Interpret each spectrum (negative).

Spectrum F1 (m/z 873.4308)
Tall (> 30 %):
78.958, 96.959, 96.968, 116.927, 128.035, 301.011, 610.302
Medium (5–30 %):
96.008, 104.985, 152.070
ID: No confident match or formula.

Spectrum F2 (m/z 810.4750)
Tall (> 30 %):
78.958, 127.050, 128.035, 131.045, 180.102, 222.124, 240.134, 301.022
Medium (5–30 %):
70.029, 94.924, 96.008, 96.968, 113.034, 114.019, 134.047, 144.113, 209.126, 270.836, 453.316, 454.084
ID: Unknown.

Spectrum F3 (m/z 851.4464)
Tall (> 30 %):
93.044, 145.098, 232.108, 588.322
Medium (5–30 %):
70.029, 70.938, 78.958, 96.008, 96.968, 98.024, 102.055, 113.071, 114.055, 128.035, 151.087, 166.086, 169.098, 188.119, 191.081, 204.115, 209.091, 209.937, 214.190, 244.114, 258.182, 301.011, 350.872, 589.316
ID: Not annotated.

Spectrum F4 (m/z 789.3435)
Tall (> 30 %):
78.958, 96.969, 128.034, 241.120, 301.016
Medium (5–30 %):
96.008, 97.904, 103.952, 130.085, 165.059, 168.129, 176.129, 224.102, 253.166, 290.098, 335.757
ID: Unassigned.

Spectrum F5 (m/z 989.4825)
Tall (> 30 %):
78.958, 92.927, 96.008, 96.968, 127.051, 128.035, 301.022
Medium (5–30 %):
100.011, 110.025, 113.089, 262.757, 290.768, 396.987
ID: No annotation.

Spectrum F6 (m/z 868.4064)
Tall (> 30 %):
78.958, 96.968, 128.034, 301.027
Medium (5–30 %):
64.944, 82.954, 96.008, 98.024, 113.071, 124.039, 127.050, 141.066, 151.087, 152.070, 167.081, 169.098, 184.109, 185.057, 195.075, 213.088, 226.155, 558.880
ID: Unassigned.

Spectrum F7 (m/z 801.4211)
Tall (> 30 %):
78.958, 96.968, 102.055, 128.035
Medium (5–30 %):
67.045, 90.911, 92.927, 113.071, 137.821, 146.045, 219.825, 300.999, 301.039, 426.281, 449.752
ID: Unknown.

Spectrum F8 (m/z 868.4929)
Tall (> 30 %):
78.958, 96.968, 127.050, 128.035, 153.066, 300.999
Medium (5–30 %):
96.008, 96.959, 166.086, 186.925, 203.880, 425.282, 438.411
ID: Unassigned.

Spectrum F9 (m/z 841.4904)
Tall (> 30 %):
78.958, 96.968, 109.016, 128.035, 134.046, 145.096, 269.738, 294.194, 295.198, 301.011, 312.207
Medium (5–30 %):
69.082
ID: Unknown.

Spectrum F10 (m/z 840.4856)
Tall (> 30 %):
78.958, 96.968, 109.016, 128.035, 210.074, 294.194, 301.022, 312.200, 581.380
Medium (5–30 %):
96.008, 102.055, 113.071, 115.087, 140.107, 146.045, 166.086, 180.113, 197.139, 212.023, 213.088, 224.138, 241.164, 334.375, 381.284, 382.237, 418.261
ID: Unassigned.

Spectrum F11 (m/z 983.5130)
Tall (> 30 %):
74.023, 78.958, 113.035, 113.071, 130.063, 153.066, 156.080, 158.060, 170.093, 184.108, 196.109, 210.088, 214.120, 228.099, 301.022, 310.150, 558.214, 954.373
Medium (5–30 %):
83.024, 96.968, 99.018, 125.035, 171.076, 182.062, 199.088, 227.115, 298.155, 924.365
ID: Not annotated.

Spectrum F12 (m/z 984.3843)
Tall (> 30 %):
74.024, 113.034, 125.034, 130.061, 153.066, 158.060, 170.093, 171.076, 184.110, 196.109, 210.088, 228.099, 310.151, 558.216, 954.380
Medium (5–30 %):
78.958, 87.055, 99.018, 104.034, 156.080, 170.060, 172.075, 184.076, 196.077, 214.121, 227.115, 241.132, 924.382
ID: No confident match or formula.

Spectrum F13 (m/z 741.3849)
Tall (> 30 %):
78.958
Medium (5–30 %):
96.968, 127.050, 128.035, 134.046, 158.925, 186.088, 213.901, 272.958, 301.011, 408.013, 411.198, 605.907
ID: Unknown.

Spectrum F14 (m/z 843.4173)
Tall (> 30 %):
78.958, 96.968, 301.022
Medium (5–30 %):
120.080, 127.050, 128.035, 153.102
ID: Unassigned.

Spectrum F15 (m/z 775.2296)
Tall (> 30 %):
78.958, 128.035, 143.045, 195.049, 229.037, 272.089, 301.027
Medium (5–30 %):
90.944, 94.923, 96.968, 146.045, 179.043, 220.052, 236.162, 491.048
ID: Unknown.

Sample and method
Organism listed for the study: Rattus norvegicus
Mass spectrometer: Thermo Q Exactive HF-X Orbitrap
Sample metadata: method: negative ion mode, reversed phase HSS T3; material: Rat H9C2 cell line; chromatography: Reversed phase; ACQUITY UPLC HSS T3 (100 x 2.1mm,1.8um)
Title: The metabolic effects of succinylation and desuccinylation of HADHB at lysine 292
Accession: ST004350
